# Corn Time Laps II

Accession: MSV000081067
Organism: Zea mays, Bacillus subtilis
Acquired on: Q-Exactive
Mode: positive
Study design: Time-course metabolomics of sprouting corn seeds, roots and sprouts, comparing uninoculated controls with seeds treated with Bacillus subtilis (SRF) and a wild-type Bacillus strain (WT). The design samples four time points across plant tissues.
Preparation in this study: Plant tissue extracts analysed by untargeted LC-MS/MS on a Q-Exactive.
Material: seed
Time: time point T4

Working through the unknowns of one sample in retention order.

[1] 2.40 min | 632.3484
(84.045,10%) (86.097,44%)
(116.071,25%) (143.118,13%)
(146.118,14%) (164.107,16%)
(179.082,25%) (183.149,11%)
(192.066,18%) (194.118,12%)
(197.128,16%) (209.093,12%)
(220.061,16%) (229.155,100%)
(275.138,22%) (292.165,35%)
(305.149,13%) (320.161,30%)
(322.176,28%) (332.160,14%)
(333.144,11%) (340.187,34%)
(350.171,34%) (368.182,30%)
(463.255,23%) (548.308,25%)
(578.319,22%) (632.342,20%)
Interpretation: Best ion formula, uncertain: C28H50N5O11+. A better scan would help confirm this. Confidence 0.74.
Peaks: 84.045 C4H6NO+ | 86.097 C5H12N+ | 116.071 C5H10NO2+ | 143.118 C7H15N2O+ | 146.118 C7H16NO2+ | 164.107 C10H14NO+ | 179.082 C9H11N2O2+ | 183.149 C10H19N2O+ | 192.066 C10H10NO3+ | 194.118 C11H16NO2+ | 197.128 C10H17N2O2+ | 209.093 C10H13N2O3+ | 229.155 C11H21N2O3+ | 275.138 C15H19N2O3+ | 292.165 C15H22N3O3+ | 305.149 C16H21N2O4+ | 320.161 C16H22N3O4+ | 322.176 C16H24N3O4+ | 332.160 C17H22N3O4+ | 333.144 C17H21N2O5+ | 340.187 C16H26N3O5+ | 350.171 C17H24N3O5+ | 368.182 C17H26N3O6+ | 463.255 C22H39O10+ | 578.319 C28H44N5O8+ (loss of 3 H2O)

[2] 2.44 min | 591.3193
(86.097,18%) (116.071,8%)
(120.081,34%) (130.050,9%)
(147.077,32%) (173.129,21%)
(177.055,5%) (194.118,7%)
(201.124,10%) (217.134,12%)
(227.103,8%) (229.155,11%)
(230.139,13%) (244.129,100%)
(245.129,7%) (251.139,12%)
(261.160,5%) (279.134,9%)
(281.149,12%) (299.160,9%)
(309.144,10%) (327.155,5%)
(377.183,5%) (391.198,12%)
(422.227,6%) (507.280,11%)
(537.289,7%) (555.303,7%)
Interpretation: Fragments with one fitting formula: 130.050 C5H8NO3+, 120.081 C8H10N+, 116.071 C5H10NO2+, 86.097 C5H12N+. Commonly read as 120.081 (phenylalanine immonium), 86.097 (leucine or isoleucine immonium), though other structures fit. No confident formula. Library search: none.

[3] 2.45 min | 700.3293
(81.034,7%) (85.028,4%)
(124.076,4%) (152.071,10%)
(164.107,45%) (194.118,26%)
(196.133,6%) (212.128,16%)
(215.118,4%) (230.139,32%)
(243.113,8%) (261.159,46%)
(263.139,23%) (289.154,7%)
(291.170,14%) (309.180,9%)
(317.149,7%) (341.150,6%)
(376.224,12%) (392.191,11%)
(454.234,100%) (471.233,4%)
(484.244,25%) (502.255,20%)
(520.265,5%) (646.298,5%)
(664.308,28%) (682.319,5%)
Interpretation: Mass differences fit 2 H2O to 664.308, C12H20O10 to 376.224. No confident formula. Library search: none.

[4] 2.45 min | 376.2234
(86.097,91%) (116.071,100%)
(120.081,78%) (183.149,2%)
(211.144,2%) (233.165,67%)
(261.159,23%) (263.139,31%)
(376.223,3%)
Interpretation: Tentatively Leu-Phe-Pro, CC(C)CC(N)C(=O)NC(Cc1ccccc1)C(=O)N1CCCC1C(=O)O or a related isomer (C20H29N3O4, [M+H]+). Likely class: Carboxylic acids and derivatives. Confidence 0.52.
Peaks: 86.097 C5H12N+ | 116.071 C5H10NO2+ | 120.081 C8H10N+ | 233.165 C14H21N2O+ | 261.159 C15H21N2O2+ | 263.139 C14H19N2O3+ | 376.223 C20H30N3O4+ precursor
Structure candidates for C20H29N3O4 [M+H]+, most likely first: Leu-Phe-Pro, CC(C)CC(N)C(=O)NC(Cc1ccccc1)C(=O)N1CCCC1C(=O)O 25% | Ile-Phe-Pro, CCC(C)C(N)C(=O)NC(Cc1ccccc1)C(=O)N1CCCC1C(=O)O 9% | Phe-Leu-Pro, CC(C)CC(NC(=O)C(N)Cc1ccccc1)C(=O)N1CCCC1C(=O)O 4% | Phe-Ile-Pro, CCC(C)C(NC(=O)C(N)Cc1ccccc1)C(=O)N1CCCC1C(=O)O 4% | something else 58%

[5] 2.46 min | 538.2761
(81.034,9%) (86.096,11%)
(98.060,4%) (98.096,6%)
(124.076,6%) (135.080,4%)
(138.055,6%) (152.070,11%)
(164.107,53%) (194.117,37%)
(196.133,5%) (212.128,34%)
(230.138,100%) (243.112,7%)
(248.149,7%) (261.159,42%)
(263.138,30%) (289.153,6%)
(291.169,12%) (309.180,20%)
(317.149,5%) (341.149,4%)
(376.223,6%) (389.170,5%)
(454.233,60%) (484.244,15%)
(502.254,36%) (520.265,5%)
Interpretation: C26H40N3O9+; most likely C26H39N3O9 as [M+H]+. No structure assigned. Likely class: Carboxylic acids and derivatives. Confidence 0.87.
Peaks: 81.034 C5H5O+ | 86.096 C5H12N+ | 98.060 C5H8NO+ | 98.096 C6H12N+ | 124.076 C7H10NO+ | 135.080 C9H11O+ | 138.055 C7H8NO2+ | 152.070 C8H10NO2+ | 164.107 C10H14NO+ | 194.117 C11H16NO2+ | 196.133 C11H18NO2+ | 212.128 C11H18NO3+ | 230.138 C11H20NO4+ | 243.112 C14H15N2O2+ | 248.149 C11H22NO5+ | 261.159 C15H21N2O2+ | 263.138 C14H19N2O3+ | 289.153 C16H21N2O3+ | 291.169 C16H23N2O3+ | 309.180 C16H25N2O4+ | 317.149 C17H21N2O4+ | 376.223 C20H30N3O4+ | 389.170 C20H25N2O6+ | 454.233 C25H32N3O5+ (loss of CH8O4) | 484.244 C26H34N3O6+ (loss of 3 H2O) | 502.254 C26H36N3O7+ (loss of 2 H2O) | 520.265 C26H38N3O8+ (loss of H2O)
Structure candidates for C26H39N3O9 [M+H]+, most likely first: CC(C)CC(NCC(=O)C(O)C(O)C(O)CO)C(=O)N1CCCC1C(=O)NC(Cc1ccccc1)C(=O)O (in silico) 11% | CCC(C)C(NCC(=O)C(O)C(O)C(O)CO)C(=O)N1CCCC1C(=O)NC(Cc1ccccc1)C(=O)O (in silico) 5% | something else 84%

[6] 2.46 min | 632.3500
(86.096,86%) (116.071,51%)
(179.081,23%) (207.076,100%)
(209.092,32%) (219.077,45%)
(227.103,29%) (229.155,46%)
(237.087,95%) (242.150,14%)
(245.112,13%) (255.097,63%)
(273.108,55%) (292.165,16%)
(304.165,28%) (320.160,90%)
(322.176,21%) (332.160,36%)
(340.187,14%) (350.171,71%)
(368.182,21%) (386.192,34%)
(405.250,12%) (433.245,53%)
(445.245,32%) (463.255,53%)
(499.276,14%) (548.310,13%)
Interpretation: C28H50N5O11+; most likely C28H49N5O11 as [M+H]+. No structure assigned. A better scan would help confirm this. Confidence 0.73.
Peaks: 86.096 C5H12N+ | 116.071 C5H10NO2+ | 179.081 C9H11N2O2+ | 207.076 C10H11N2O3+ | 209.092 C10H13N2O3+ | 219.077 C11H11N2O3+ | 227.103 C10H15N2O4+ | 229.155 C11H21N2O3+ | 237.087 C11H13N2O4+ | 242.150 C11H20N3O3+ | 255.097 C11H15N2O5+ | 273.108 C11H17N2O6+ | 292.165 C15H22N3O3+ | 304.165 C16H22N3O3+ | 320.160 C16H22N3O4+ | 322.176 C16H24N3O4+ | 332.160 C17H22N3O4+ | 340.187 C16H26N3O5+ | 350.171 C17H24N3O5+ | 368.182 C17H26N3O6+ | 386.192 C17H28N3O7+ | 433.245 C21H37O9+ | 445.245 C22H37O9+ | 463.255 C22H39O10+ | 499.276 C23H39N4O8+

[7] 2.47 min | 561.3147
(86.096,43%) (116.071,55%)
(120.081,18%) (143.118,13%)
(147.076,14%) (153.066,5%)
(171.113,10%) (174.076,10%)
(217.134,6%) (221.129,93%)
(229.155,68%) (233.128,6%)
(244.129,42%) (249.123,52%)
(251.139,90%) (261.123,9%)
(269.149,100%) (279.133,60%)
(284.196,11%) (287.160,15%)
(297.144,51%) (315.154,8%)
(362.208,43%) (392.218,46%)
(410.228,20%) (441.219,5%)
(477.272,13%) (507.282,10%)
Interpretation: Fragments with one fitting formula: 147.076 C5H11N2O3+, 120.081 C8H10N+, 116.071 C5H10NO2+, 86.096 C5H12N+. Commonly read as 120.081 (phenylalanine immonium), 86.096 (leucine or isoleucine immonium), though other structures fit. No confident formula. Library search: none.

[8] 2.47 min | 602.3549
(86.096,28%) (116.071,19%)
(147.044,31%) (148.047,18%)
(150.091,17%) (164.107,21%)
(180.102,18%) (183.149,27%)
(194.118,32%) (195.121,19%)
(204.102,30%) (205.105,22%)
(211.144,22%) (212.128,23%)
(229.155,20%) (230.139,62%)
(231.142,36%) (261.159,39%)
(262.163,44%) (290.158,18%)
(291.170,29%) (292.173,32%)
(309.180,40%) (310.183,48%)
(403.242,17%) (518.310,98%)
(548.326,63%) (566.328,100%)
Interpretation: Mass differences fit 3 H2O to 548.326. Fragments with one fitting formula: 116.071 C5H10NO2+, 86.096 C5H12N+. Commonly read as 86.096 (leucine or isoleucine immonium), though other structures fit. No confident formula. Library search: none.
